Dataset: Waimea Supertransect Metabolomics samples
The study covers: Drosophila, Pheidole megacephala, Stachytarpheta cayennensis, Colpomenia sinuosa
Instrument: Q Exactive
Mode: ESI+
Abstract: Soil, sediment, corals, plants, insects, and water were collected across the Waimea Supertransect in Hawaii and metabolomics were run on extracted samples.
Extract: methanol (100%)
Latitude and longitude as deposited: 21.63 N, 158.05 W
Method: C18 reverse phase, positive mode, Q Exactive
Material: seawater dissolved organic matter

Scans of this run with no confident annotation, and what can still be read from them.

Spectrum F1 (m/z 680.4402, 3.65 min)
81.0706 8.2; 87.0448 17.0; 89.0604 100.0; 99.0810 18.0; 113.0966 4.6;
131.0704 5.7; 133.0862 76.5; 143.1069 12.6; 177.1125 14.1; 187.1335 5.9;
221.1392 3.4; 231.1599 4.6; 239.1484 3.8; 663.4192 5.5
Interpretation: [M+NH4]+ of C30H62O15; a weak lead is OCCOCCOCCOCCOCCOCCOCCCCOCCOCCOCCOCCOCCOCCOCCO or something close to it.
Ranked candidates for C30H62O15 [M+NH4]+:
  CCOCCOCCOCCOCCOCCOCCOCCOCCOCCOCCOCCOCCOCCOCCO, p=0.30
  OCCOCCOCCOCCOCCOCCOCCCCOCCOCCOCCOCCOCCOCCOCCO, p=0.17
  not listed, p=0.53
Peak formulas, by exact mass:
  663.4192 = C30H63O15+ loss of NH3
  231.1599 = C12H23O4+
  187.1335 = C10H19O3+
  177.1125 = C8H17O4+
  143.1069 = C8H15O2+
  133.0862 = C6H13O3+
  131.0704 = C6H11O3+
  113.0966 = C7H13O+
  99.0810 = C6H11O+
  89.0604 = C4H9O2+
  87.0448 = C4H7O2+
  81.0706 = C6H9+

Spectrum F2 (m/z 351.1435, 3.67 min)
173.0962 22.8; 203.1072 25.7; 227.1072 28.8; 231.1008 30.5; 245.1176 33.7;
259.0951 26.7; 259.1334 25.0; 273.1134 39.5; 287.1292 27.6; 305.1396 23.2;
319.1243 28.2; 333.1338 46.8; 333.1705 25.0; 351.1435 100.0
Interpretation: C18H23O7+; most likely C18H22O7 as [M+H]+. No structure assigned.
Peak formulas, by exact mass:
  351.1435 = C18H23O7+ precursor
  333.1338 = C18H21O6+ loss of H2O
  305.1396 = C17H21O5+ loss of CH2O2
  287.1292 = C17H19O4+ loss of CH2O2 + H2O
  273.1134 = C16H17O4+ loss of C2H6O3
  259.1334 = C16H19O3+ loss of C2H4O4
  245.1176 = C15H17O3+
  227.1072 = C15H15O2+
  203.1072 = C13H15O2+
  173.0962 = C12H13O+

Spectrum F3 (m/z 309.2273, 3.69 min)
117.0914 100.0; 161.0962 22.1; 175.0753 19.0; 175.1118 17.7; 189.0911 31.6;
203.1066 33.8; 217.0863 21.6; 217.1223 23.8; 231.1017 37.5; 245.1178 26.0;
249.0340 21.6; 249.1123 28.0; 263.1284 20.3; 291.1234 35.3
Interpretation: C15H33O6+; most likely C15H32O6 as [M+H]+. No structure assigned. Some main peaks are unassigned, so the spectrum may be mixed.

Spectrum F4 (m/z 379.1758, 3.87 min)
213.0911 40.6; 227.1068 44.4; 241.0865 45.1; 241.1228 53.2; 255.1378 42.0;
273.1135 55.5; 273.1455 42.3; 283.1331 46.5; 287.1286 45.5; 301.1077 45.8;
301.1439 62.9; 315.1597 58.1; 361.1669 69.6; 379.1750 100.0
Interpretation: C20H27O7+; most likely C20H26O7 as [M+H]+. No structure assigned.
Peak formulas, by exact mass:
  379.1750 = C20H27O7+ precursor
  361.1669 = C20H25O6+ loss of H2O
  315.1597 = C19H23O4+ loss of CH2O2 + H2O
  301.1439 = C18H21O4+ loss of C2H6O3
  301.1077 = C17H17O5+ loss of C3H10O2
  287.1286 = C17H19O4+ loss of C3H8O3
  283.1331 = C18H19O3+ loss of C2H8O4
  273.1135 = C16H17O4+
  255.1378 = C17H19O2+
  241.1228 = C16H17O2+
  227.1068 = C15H15O2+
  213.0911 = C14H13O2+

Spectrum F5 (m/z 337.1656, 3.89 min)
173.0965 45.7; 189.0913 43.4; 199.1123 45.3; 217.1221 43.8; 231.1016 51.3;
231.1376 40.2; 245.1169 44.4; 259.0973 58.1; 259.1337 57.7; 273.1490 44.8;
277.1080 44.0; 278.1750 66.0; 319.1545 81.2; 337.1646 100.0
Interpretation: C18H25O6+; most likely C18H24O6 as [M+H]+. No structure assigned.
Peak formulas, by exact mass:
  337.1646 = C18H25O6+ precursor
  319.1545 = C18H23O5+ loss of H2O
  277.1080 = C15H17O5+ loss of C3H8O
  273.1490 = C17H21O3+ loss of CH2O2 + H2O
  259.1337 = C16H19O3+ loss of C2H6O3
  259.0973 = C15H15O4+ loss of C3H10O2
  231.1016 = C14H15O3+
  217.1221 = C14H17O2+
  199.1123 = C14H15O+
  189.0913 = C12H13O2+
  173.0965 = C12H13O+

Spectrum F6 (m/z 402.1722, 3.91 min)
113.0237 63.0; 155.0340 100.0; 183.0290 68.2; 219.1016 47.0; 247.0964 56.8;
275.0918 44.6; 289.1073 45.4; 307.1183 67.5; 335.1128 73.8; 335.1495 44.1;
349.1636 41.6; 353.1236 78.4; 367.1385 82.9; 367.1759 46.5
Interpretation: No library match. Formula: undetermined. Small ions: 113.0237 C5H5O3+.

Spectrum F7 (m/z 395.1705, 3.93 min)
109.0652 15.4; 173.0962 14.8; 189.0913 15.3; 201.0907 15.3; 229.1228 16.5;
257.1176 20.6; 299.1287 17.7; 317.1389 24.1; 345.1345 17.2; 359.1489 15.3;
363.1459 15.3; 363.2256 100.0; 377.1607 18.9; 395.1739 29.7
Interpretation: C20H27O8+; most likely C20H26O8 as [M+H]+. No structure assigned.
Peak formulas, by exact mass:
  395.1739 = C20H27O8+ precursor
  377.1607 = C20H25O7+ loss of H2O
  363.1459 = C19H23O7+ loss of CH4O
  359.1489 = C20H23O6+ loss of 2 H2O
  345.1345 = C19H21O6+ loss of CH6O2
  317.1389 = C18H21O5+ loss of C2H6O3
  299.1287 = C18H19O4+ loss of C2H8O4
  257.1176 = C16H17O3+
  229.1228 = C15H17O2+
  189.0913 = C12H13O2+
  173.0962 = C12H13O+
  109.0652 = C7H9O+

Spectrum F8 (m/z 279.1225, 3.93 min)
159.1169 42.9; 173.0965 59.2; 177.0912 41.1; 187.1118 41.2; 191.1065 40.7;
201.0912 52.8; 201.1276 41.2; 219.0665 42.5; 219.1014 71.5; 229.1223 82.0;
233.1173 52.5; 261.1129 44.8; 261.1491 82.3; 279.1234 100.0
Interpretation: Composition C15H19O5+; not identified further.
Peak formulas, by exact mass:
  279.1234 = C15H19O5+ precursor
  261.1129 = C15H17O4+ loss of H2O
  233.1173 = C14H17O3+ loss of CH2O2
  219.0665 = C12H11O4+ loss of C3H8O
  201.1276 = C14H17O+ loss of CH2O4
  201.0912 = C13H13O2+ loss of C2H6O3
  187.1118 = C13H15O+ loss of C2H4O4
  177.0912 = C11H13O2+
  173.0965 = C12H13O+
  159.1169 = C12H15+

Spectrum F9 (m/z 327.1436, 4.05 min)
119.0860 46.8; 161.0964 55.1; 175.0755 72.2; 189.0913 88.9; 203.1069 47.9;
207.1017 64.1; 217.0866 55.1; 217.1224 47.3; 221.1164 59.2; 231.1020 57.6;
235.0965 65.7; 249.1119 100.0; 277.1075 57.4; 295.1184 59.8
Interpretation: C16H23O7+; most likely C16H22O7 as [M+H]+. No structure assigned.
Peak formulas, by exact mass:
  295.1184 = C15H19O6+ loss of CH4O
  277.1075 = C15H17O5+ loss of CH6O2
  235.0965 = C13H15O4+ loss of C3H8O3
  231.1020 = C14H15O3+ loss of C2H8O4
  217.1224 = C14H17O2+
  217.0866 = C13H13O3+
  207.1017 = C12H15O3+
  203.1069 = C13H15O2+
  189.0913 = C12H13O2+
  175.0755 = C11H11O2+
  161.0964 = C11H13O+
  119.0860 = C9H11+

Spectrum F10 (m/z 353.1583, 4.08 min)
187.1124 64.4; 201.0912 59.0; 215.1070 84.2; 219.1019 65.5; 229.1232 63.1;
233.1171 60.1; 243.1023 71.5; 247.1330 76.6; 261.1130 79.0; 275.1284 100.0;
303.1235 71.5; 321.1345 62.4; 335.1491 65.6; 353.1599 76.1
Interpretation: C18H25O7+; most likely C18H24O7 as [M+H]+. No structure assigned.
Peak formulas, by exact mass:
  353.1599 = C18H25O7+ precursor
  335.1491 = C18H23O6+ loss of H2O
  321.1345 = C17H21O6+ loss of CH4O
  303.1235 = C17H19O5+ loss of CH6O2
  275.1284 = C16H19O4+ loss of C2H6O3
  261.1130 = C15H17O4+ loss of C3H8O3
  247.1330 = C15H19O3+
  243.1023 = C15H15O3+
  233.1171 = C14H17O3+
  229.1232 = C15H17O2+
  219.1019 = C13H15O3+
  215.1070 = C14H15O2+
  201.0912 = C13H13O2+
  187.1124 = C13H15O+

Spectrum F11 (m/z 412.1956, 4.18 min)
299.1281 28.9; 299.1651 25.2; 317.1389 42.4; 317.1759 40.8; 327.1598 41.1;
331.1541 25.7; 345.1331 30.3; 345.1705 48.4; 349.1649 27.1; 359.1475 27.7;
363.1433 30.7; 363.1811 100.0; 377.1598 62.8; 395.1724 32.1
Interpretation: C20H30NO8+; most likely C20H26O8 as [M+NH4]+. No structure assigned.
Peak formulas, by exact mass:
  395.1724 = C20H27O8+ loss of NH3
  377.1598 = C20H25O7+ loss of H2O + NH3
  349.1649 = C19H25O6+ loss of CH5NO2
  345.1331 = C19H21O6+ loss of CH9NO2
  331.1541 = C19H23O5+ loss of CH7NO3
  317.1759 = C19H25O4+ loss of CH5NO4
  317.1389 = C18H21O5+ loss of C2H9NO3
  299.1651 = C19H23O3+
  299.1281 = C18H19O4+

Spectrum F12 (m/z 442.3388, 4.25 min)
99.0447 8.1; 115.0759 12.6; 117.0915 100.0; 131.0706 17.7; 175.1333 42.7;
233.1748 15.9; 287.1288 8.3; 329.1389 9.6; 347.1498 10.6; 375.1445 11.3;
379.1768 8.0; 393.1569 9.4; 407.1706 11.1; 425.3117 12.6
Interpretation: Likely PPG (7), CC(O)COC(C)COC(C)COC(C)COC(C)COC(C)COC(C)CO or a close isomer (C21H44O8, [M+NH4]+). Likely class: Organooxygen compounds.
Ranked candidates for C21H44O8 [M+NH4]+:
  PPG (7), CC(O)COC(C)COC(C)COC(C)COC(C)COC(C)COC(C)CO, p=0.10
  not listed, p=0.90
Peak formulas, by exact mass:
  425.3117 = C21H45O8+ loss of NH3
  233.1748 = C12H25O4+
  175.1333 = C9H19O3+
  131.0706 = C6H11O3+
  117.0915 = C6H13O2+
  115.0759 = C6H11O2+
  99.0447 = C5H7O2+

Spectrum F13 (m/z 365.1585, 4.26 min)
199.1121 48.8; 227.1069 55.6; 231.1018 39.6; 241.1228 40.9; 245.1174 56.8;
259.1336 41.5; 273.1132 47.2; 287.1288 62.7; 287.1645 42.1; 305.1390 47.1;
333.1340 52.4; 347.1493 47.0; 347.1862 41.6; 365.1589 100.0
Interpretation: C19H25O7+; most likely C19H24O7 as [M+H]+. No structure assigned.
Peak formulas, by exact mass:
  365.1589 = C19H25O7+ precursor
  347.1493 = C19H23O6+ loss of H2O
  333.1340 = C18H21O6+ loss of CH4O
  305.1390 = C17H21O5+ loss of C2H4O2
  287.1645 = C18H23O3+ loss of CH2O4
  287.1288 = C17H19O4+ loss of C2H6O3
  273.1132 = C16H17O4+ loss of C3H8O3
  259.1336 = C16H19O3+
  245.1174 = C15H17O3+
  241.1228 = C16H17O2+
  231.1018 = C14H15O3+
  227.1069 = C15H15O2+
  199.1121 = C14H15O+

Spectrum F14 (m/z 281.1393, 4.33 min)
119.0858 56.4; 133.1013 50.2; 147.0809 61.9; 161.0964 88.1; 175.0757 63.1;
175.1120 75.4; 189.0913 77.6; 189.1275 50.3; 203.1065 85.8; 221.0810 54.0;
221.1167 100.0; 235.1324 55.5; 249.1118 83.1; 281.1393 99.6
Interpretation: Composition C15H21O5+; not identified further.
Peak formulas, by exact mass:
  281.1393 = C15H21O5+ precursor
  221.0810 = C12H13O4+ loss of C3H8O
  203.1065 = C13H15O2+ loss of C2H6O3
  189.1275 = C13H17O+ loss of C2H4O4
  189.0913 = C12H13O2+ loss of C3H8O3
  175.1120 = C12H15O+
  175.0757 = C11H11O2+
  161.0964 = C11H13O+
  147.0809 = C10H11O+
  133.1013 = C10H13+
  119.0858 = C9H11+

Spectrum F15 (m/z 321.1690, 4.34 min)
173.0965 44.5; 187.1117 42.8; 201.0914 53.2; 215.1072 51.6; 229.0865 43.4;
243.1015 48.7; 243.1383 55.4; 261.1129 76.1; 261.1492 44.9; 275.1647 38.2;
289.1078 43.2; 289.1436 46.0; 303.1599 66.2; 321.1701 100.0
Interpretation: Composition C18H25O5+; not identified further. This scan alone may not settle the call.
Peak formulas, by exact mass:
  321.1701 = C18H25O5+ precursor
  303.1599 = C18H23O4+ loss of H2O
  289.1436 = C17H21O4+ loss of CH4O
  275.1647 = C17H23O3+ loss of CH2O2
  261.1492 = C16H21O3+ loss of C2H4O2
  261.1129 = C15H17O4+ loss of C3H8O
  243.1383 = C16H19O2+ loss of C2H6O3
  243.1015 = C15H15O3+ loss of C3H10O2
  215.1072 = C14H15O2+
  201.0914 = C13H13O2+
  187.1117 = C13H15O+
  173.0965 = C12H13O+

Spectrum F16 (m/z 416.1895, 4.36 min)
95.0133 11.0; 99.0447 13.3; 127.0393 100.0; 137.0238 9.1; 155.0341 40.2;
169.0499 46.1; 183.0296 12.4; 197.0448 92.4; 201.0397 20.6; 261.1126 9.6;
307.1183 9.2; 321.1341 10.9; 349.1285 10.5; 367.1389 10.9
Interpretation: Tentative composition C19H30NO9+. This scan alone may not settle the call.
Peak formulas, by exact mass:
  367.1389 = C18H23O8+ loss of CH7NO
  349.1285 = C18H21O7+ loss of CH9NO2
  321.1341 = C17H21O6+ loss of C2H9NO3
  307.1183 = C16H19O6+
  201.0397 = C8H9O6+
  197.0448 = C9H9O5+
  183.0296 = C8H7O5+
  169.0499 = C8H9O4+
  155.0341 = C7H7O4+
  137.0238 = C7H5O3+
  127.0393 = C6H7O3+
  99.0447 = C5H7O2+
  95.0133 = C5H3O2+

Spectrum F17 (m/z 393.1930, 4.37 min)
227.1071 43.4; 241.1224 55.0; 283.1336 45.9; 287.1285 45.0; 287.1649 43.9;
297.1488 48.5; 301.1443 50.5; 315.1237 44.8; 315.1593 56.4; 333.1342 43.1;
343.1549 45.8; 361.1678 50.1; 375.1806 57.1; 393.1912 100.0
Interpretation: Tentative composition C21H29O7+.
Peak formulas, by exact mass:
  393.1912 = C21H29O7+ precursor
  375.1806 = C21H27O6+ loss of H2O
  361.1678 = C20H25O6+ loss of CH4O
  343.1549 = C20H23O5+ loss of CH6O2
  333.1342 = C18H21O6+ loss of C3H8O
  315.1593 = C19H23O4+ loss of C2H6O3
  315.1237 = C18H19O5+ loss of C3H10O2
  301.1443 = C18H21O4+ loss of C3H8O3
  297.1488 = C19H21O3+ loss of C2H8O4
  287.1649 = C18H23O3+
  287.1285 = C17H19O4+
  283.1336 = C18H19O3+
  241.1224 = C16H17O2+
  227.1071 = C15H15O2+

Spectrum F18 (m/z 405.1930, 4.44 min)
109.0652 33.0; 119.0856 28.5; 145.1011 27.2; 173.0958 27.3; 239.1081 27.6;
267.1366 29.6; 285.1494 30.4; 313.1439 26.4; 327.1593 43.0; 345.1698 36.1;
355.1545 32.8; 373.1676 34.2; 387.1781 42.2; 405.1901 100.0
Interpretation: C22H29O7+; most likely C22H28O7 as [M+H]+. No structure assigned. Likely class: Prenol lipids. This scan alone may not settle the call.
Ranked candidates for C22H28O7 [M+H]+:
  COC(=O)C1CC(OC)C(=O)C2C1(C)CCC1C(=O)OC(c3ccoc3)CC12C, p=0.04
  COC1=CC(C)C2CC3OC(=O)CC4(O)C(C)=C(OC)C(=O)C(C2(C)C1=O)C34C, p=0.04
  COC1=CC(C)C2CC3OC(=O)C(O)C4C(C)=C(OC)C(=O)C(C2(C)C1=O)C34C, p=0.03
  COC1=CC(C)C2CC3OC(=O)CC4C(CO)=C(OC)C(=O)C(C2(C)C1=O)C34C, p=0.03
  not listed, p=0.86
Peak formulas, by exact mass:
  405.1901 = C22H29O7+ precursor
  373.1676 = C21H25O6+ loss of CH4O
  355.1545 = C21H23O5+ loss of CH6O2
  345.1698 = C20H25O5+ loss of C2H4O2
  327.1593 = C20H23O4+ loss of C2H6O3
  313.1439 = C19H21O4+ loss of C3H8O3
  285.1494 = C18H21O3+
  239.1081 = C16H15O2+
  145.1011 = C11H13+
  119.0856 = C9H11+
  109.0652 = C7H9O+

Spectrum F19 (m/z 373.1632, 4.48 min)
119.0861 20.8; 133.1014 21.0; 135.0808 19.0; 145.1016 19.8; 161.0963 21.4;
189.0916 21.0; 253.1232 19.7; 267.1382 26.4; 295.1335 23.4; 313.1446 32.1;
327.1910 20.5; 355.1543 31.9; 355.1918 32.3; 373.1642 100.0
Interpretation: Tentative composition C21H25O6+. This scan alone may not settle the call.
Peak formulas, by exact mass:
  373.1642 = C21H25O6+ precursor
  355.1543 = C21H23O5+ loss of H2O
  313.1446 = C19H21O4+ loss of C2H4O2
  295.1335 = C19H19O3+ loss of C2H6O3
  267.1382 = C18H19O2+
  253.1232 = C17H17O2+
  189.0916 = C12H13O2+
  161.0963 = C11H13O+
  145.1016 = C11H13+
  135.0808 = C9H11O+
  133.1014 = C10H13+
  119.0861 = C9H11+

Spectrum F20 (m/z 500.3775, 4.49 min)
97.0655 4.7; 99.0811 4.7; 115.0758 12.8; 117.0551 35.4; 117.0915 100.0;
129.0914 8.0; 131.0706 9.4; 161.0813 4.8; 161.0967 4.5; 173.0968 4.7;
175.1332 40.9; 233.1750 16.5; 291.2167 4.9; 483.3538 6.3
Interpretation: [M+NH4]+ of C24H50O9; a weak lead is PPG (8), CC(O)COC(C)COC(C)COC(C)COC(C)COC(C)COC(C)COC(C)CO or something close to it.
Ranked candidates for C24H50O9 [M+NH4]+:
  PPG (8), CC(O)COC(C)COC(C)COC(C)COC(C)COC(C)COC(C)COC(C)CO, p=0.17
  not listed, p=0.83
Peak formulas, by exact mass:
  483.3538 = C24H51O9+ loss of NH3
  233.1750 = C12H25O4+
  175.1332 = C9H19O3+
  173.0968 = C12H13O+
  161.0967 = C11H13O+
  161.0813 = C7H13O4+
  131.0706 = C6H11O3+
  129.0914 = C7H13O2+
  117.0915 = C6H13O2+
  117.0551 = C5H9O3+
  115.0758 = C6H11O2+
  99.0811 = C6H11O+
  97.0655 = C6H9O+

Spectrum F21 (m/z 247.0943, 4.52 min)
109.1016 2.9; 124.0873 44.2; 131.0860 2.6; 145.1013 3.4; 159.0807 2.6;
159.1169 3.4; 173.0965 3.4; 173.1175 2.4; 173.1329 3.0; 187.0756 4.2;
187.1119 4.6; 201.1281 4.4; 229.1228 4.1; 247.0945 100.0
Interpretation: C12H16NaO4+; most likely C12H16O4 as [M+Na]+. No structure assigned.
Peak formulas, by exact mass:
  247.0945 = C12H16NaO4+ precursor
  187.0756 = C12H11O2+ loss of H5NaO2
  173.0965 = C12H13O+ loss of H3NaO3
  159.0807 = C11H11O+ loss of CH5NaO3
  145.1013 = C11H13+
  131.0860 = C10H11+
  109.1016 = C8H13+

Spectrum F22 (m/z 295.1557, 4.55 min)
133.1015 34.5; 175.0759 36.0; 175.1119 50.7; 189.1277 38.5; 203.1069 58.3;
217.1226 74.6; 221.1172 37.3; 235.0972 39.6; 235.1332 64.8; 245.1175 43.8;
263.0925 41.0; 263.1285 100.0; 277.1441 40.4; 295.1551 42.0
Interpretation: C16H23O5+; most likely C16H22O5 as [M+H]+. No structure assigned.
Peak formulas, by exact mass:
  295.1551 = C16H23O5+ precursor
  277.1441 = C16H21O4+ loss of H2O
  263.1285 = C15H19O4+ loss of CH4O
  245.1175 = C15H17O3+ loss of CH6O2
  235.1332 = C14H19O3+ loss of C2H4O2
  235.0972 = C13H15O4+ loss of C3H8O
  221.1172 = C13H17O3+ loss of C3H6O2
  217.1226 = C14H17O2+ loss of C2H6O3
  203.1069 = C13H15O2+ loss of C3H8O3
  189.1277 = C13H17O+
  175.1119 = C12H15O+
  175.0759 = C11H11O2+
  133.1015 = C10H13+

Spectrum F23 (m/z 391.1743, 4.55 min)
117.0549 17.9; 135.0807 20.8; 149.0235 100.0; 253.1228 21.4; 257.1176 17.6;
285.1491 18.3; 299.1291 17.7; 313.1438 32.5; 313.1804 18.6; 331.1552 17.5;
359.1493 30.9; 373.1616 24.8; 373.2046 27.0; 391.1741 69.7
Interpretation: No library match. Ranked ion formulas (unconfirmed): C21H27O7+ (score 0.64, explains 89%). The first would be C21H26O7 as [M+H]+. Assuming C21H27O7+: fragment formulas: 359.1493 C20H23O6+, 331.1552 C19H23O5+, 313.1804 C20H25O3+, 313.1438 C19H21O4+, 299.1291 C18H19O4+, 285.1491 C18H21O3+, 257.1176 C16H17O3+, 253.1228 C17H17O2+, 149.0235 C8H5O3+, 135.0807 C9H11O+, 117.0549 C5H9O3+. Losses from the precursor: CH4O to 359.1493, C2H4O2 to 331.1552.

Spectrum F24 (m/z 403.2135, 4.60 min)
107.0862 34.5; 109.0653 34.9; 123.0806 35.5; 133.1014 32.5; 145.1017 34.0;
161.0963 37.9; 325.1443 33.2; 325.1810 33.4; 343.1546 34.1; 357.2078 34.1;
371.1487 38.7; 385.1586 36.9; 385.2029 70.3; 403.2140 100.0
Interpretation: Tentative composition C23H31O6+. This scan alone may not settle the call.
Peak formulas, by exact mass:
  403.2140 = C23H31O6+ precursor
  385.2029 = C23H29O5+ loss of H2O
  357.2078 = C22H29O4+ loss of CH2O2
  343.1546 = C20H23O5+ loss of C3H8O
  325.1810 = C21H25O3+ loss of C2H6O3
  325.1443 = C20H21O4+ loss of C3H10O2
  161.0963 = C11H13O+
  145.1017 = C11H13+
  133.1014 = C10H13+
  123.0806 = C8H11O+
  109.0653 = C7H9O+
  107.0862 = C8H11+

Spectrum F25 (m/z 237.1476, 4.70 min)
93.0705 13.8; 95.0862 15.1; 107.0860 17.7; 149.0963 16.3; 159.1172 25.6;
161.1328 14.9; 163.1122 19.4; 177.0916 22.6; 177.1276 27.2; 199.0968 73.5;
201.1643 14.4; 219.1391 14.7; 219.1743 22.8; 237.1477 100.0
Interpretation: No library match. Formula: undetermined. Losses from the precursor: C2H4O2 to 177.1276. Small ions: 161.1328 C12H17+, 159.1172 C12H15+, 107.0860 C8H11+, 95.0862 C7H11+, 93.0705 C7H9+.

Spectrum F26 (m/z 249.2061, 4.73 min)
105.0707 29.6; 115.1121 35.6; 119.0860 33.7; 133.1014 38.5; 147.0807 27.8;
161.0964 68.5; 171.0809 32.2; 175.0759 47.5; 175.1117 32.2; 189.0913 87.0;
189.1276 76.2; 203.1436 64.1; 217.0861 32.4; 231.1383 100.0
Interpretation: Tentative composition C13H29O4+. This scan alone may not settle the call. Some main peaks are unassigned, so the spectrum may be mixed.

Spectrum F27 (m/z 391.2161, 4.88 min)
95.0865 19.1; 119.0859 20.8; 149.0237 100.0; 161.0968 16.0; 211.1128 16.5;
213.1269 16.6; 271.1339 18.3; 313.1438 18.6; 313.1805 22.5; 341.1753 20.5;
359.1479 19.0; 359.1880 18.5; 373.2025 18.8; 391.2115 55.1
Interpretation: Tentative composition C18H32NO8+. The selected precursor is its M+1 isotope peak.

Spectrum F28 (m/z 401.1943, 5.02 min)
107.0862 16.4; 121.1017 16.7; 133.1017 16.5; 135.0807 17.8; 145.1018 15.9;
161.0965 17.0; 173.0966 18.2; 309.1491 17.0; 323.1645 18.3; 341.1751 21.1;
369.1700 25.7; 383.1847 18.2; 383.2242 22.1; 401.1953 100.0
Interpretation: Tentative composition C21H30NaO6+.
Peak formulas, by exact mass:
  401.1953 = C21H30NaO6+ precursor
  383.1847 = C21H28NaO5+ loss of H2O
  369.1700 = C20H26NaO5+ loss of CH4O
  309.1491 = C20H21O3+ loss of CH9NaO3
  173.0966 = C12H13O+
  161.0965 = C11H13O+
  145.1018 = C11H13+
  135.0807 = C9H11O+
  133.1017 = C10H13+
  121.1017 = C9H13+
  107.0862 = C8H11+

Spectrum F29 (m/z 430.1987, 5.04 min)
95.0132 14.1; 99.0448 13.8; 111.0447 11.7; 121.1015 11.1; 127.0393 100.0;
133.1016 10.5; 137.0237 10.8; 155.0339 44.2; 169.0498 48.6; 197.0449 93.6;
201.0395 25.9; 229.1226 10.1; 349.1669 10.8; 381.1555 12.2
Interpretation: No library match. Ranked ion formulas (unconfirmed): C20H33NO7P+ (score 0.31, explains 96%). Small ions: 133.1016 C10H13+, 121.1015 C9H13+, 111.0447 C6H7O2+, 99.0448 C5H7O2+, 95.0132 C5H3O2+.
